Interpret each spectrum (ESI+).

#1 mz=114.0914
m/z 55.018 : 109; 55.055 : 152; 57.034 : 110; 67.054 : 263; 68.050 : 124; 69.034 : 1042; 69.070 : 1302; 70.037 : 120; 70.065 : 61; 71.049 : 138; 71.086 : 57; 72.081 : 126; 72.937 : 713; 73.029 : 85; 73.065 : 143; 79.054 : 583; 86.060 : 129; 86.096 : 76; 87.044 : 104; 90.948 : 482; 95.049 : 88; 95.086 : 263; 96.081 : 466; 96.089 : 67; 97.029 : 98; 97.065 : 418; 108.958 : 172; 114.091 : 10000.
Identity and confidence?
Neutral losses: H2O to 96.081, H2O + NH3 to 79.054, CH3NO to 69.070, C2H7N to 69.034. Likely Caprolactam, OC1=NCCCCC1 (C6H11NO, [M+H]+). Estimated probability 0.71. RT = 0.1 min.
Structure candidates, most likely first: Caprolactam, OC1=NCCCCC1 as [M+H]+: 0.71 | Aminocaproic acid, NCCCCCC(=O)O as [M+H-H2O]+: 0.08 | other: 0.21

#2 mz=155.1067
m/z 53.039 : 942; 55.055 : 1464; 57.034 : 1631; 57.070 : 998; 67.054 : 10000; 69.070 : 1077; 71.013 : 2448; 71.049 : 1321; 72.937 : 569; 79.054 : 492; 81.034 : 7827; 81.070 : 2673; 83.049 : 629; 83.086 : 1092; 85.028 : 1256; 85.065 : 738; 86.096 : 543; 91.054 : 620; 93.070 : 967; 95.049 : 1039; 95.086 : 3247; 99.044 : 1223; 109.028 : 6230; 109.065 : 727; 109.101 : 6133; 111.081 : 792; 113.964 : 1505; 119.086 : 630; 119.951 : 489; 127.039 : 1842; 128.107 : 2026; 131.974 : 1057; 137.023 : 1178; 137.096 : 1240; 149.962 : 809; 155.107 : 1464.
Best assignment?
Neutral losses: H2O to 137.096, CH2O2 to 109.101, C4H8 to 99.044, C2H4O2 to 95.086. Likely formula C9H14O2 ([M+H]+, ion C9H15O2+). Estimated probability 0.76. RT = 0.1 min

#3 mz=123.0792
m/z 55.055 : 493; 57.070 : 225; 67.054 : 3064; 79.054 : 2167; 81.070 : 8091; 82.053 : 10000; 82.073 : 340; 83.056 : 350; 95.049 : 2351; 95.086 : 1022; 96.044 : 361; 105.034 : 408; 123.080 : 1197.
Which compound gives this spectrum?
Composition C8H11O+; not identified further. Estimated probability 0.92. RT = 0.1 min

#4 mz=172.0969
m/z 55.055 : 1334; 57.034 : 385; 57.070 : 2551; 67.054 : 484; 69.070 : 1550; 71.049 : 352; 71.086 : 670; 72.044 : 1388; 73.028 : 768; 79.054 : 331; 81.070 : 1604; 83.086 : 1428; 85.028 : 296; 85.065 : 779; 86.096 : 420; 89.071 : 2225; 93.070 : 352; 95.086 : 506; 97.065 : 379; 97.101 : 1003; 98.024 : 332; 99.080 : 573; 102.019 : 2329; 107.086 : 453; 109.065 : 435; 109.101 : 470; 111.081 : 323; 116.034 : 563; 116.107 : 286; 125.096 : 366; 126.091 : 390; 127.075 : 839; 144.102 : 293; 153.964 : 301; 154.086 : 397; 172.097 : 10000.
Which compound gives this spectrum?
Neutral losses: H2O to 154.086, CH3NO to 127.075, C4H8 to 116.034, C3H2O3 to 86.096. Likely formula C8H13NO3 ([M+H]+, ion C8H14NO3+). Estimated probability 0.83. RT = 0.1 min

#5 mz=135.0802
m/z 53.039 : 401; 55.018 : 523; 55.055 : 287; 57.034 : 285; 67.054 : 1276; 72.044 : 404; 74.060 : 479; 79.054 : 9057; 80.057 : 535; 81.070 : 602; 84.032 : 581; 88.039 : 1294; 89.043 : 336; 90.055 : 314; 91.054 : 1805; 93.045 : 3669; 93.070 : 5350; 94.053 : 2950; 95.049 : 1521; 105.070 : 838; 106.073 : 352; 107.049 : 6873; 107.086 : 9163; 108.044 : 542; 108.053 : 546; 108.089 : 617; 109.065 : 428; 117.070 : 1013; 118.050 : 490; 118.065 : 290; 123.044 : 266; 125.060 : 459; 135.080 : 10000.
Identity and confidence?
Neutral losses: H2O to 117.070, CO to 107.086, C2H4 to 107.049, C2H2O to 93.070. Composition C9H11O+; not identified further. This scan alone may not settle the call. Estimated probability 0.98. RT = 0.1 min

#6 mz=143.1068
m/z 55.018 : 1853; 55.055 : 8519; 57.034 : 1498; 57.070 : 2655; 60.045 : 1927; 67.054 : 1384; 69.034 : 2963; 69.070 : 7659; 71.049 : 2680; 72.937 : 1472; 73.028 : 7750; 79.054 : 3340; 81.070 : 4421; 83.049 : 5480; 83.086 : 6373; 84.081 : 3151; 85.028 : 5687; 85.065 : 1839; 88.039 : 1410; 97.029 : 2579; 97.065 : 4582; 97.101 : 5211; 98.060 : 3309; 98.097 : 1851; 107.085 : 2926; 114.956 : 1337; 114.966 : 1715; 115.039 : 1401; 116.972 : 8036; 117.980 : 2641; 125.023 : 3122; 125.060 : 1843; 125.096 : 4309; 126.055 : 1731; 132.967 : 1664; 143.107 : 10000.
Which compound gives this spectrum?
Neutral losses: H2O to 125.096, CH2O2 to 97.101, C2H6O to 97.065, C2H4O2 to 83.086. By mass alone: 85.028 C4H5O2+, 83.086 C6H11+, 73.028 C3H5O2+, 69.070 C5H9+, 55.055 C4H7+. RT = 0.1 min

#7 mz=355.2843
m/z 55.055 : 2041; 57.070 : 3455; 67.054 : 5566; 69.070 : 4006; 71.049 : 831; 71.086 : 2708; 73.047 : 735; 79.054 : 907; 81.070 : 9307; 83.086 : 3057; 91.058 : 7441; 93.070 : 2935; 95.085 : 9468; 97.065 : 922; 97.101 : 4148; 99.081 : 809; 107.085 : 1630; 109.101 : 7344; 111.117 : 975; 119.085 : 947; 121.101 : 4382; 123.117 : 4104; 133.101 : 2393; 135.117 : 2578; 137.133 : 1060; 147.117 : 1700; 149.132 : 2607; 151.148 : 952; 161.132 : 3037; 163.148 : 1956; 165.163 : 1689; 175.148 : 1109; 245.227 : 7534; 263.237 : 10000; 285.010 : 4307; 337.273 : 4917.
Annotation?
Neutral losses: H2O to 337.273. Likely formula C21H38O4 ([M+H]+, ion C21H39O4+). Estimated probability 0.96. RT = 0.1 min

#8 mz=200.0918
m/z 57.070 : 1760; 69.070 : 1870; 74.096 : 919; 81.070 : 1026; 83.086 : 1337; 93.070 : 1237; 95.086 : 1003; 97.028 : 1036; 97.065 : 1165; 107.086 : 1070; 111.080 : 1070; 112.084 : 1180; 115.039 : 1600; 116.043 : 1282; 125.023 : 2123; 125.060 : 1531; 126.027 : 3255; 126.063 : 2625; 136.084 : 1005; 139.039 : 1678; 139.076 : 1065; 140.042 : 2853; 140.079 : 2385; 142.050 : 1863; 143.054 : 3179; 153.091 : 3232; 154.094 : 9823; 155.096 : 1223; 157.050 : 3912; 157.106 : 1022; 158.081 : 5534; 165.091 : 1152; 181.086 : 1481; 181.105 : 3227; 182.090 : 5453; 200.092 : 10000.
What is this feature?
Neutral losses: C2H2O to 158.081, C2H5NO2 to 125.060. Ion formula probably C9H14NO4+. This ion alone may not settle the call. RT = 0.1 min

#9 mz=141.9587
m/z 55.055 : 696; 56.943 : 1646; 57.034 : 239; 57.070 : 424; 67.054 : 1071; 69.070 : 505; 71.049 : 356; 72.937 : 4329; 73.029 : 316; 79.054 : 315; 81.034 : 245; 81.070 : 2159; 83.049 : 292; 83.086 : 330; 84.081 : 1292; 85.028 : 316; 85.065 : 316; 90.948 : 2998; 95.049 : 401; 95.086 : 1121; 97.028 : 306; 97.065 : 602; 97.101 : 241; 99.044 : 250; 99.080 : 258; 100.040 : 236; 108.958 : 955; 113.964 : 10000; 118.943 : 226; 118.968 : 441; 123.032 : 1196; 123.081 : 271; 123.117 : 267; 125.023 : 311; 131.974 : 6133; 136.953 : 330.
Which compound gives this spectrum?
Likely inorganic or metal-containing ion. Estimated probability 0.80. RT = 0.1 min

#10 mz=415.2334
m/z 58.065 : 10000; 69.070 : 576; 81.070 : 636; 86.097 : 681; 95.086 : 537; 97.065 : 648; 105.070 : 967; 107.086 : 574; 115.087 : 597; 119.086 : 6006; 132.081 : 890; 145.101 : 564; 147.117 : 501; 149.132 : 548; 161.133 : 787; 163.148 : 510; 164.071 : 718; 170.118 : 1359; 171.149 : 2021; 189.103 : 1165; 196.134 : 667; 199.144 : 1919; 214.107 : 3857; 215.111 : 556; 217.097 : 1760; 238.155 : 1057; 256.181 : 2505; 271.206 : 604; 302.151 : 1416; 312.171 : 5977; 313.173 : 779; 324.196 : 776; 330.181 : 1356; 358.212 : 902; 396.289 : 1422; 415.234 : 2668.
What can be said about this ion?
[M+H]+ of C22H30N4O4; a weak lead is Tentoxin, CC(C)CC1NC(=O)C(C)N(C)C(=O)CNC(=O)C(=Cc2ccccc2)N(C)C1=O or something close to it. Class: Carboxylic acids and derivatives. Estimated probability 0.69. RT = 0.2 min.
Structure candidates for C22H30N4O4 [M+H]+, most likely first: Tentoxin, CC(C)CC1NC(=O)C(C)N(C)C(=O)CNC(=O)C(=Cc2ccccc2)N(C)C1=O: 0.69 | CC(C)CC1NC(=O)C(=Cc2ccccc2)N(C)C(=O)CNC(=O)C(C)N(C)C1=O: 0.03 | other: 0.28

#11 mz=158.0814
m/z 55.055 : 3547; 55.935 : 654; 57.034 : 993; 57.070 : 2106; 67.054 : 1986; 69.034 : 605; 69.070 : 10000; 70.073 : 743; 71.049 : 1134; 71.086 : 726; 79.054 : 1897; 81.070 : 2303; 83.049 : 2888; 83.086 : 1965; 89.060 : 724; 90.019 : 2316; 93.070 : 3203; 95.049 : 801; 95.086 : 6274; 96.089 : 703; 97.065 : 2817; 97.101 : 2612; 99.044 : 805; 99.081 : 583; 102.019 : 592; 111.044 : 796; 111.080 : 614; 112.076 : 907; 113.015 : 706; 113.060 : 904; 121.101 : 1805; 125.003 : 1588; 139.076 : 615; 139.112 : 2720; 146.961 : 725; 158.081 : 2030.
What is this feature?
Neutral losses: C5H8 to 90.019, C2H5NO2 to 83.049. Likely formula C7H11NO3 ([M+H]+, ion C7H12NO3+). Estimated probability 0.86. RT = 0.2 min

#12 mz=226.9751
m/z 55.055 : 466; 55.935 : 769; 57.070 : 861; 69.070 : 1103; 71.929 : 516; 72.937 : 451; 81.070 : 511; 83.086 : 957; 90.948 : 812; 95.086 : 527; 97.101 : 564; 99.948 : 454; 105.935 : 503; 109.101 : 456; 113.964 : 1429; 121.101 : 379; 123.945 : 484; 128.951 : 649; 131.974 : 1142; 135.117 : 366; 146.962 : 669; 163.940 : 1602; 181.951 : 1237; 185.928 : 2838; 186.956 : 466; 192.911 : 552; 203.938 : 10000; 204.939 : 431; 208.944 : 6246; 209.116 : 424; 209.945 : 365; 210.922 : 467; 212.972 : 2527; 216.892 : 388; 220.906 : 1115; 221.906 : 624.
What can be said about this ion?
Likely inorganic or metal-containing ion. Estimated probability 0.80. RT = 0.2 min

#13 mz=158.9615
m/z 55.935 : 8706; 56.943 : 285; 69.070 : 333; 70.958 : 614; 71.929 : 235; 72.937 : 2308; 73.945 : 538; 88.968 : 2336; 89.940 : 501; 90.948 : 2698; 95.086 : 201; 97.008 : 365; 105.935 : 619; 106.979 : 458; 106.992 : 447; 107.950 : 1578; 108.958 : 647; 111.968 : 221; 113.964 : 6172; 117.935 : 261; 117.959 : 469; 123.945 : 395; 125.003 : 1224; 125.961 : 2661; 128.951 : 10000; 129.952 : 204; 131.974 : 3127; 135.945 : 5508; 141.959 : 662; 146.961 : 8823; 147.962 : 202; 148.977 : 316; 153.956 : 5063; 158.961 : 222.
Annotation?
Likely inorganic or metal-containing ion. Estimated probability 0.80. RT = 0.2 min

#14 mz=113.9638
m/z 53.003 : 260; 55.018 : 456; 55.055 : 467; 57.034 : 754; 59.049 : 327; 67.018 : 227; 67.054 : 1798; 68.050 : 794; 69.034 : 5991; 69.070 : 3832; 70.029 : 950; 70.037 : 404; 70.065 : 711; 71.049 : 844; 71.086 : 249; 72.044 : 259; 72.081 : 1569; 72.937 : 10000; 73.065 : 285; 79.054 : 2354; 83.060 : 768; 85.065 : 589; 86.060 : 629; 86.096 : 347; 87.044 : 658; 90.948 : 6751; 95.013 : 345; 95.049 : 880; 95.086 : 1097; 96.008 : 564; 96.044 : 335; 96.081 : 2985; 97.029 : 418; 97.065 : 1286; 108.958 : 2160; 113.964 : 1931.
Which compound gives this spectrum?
Probably not a sample metabolite as such: iron adduct ion, FeC2H4NO+. This scan alone may not settle the call. Estimated probability 0.95. RT = 0.2 min

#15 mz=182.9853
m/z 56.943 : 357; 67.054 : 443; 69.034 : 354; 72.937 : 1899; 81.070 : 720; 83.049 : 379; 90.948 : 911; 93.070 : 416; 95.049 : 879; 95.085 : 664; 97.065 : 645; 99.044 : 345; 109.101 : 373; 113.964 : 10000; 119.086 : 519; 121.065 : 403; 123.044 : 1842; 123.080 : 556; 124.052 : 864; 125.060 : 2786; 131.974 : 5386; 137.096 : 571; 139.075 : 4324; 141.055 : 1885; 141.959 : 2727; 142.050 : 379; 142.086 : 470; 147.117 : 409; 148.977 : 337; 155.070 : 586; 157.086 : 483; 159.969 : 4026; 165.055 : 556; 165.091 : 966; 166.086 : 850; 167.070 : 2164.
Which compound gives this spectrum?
Probably not a sample metabolite as such: iron adduct ion, FeC5H7N2O2+. Estimated probability 0.94. RT = 0.2 min

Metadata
Species: Alternaria
MS platform: Q Exactive
Extract: ethyl acetate
Time: 3 weeks
Material: fungal culture extract
Method: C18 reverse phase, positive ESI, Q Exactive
Study: Chemical and Genetic Fungal Diversity
Accession: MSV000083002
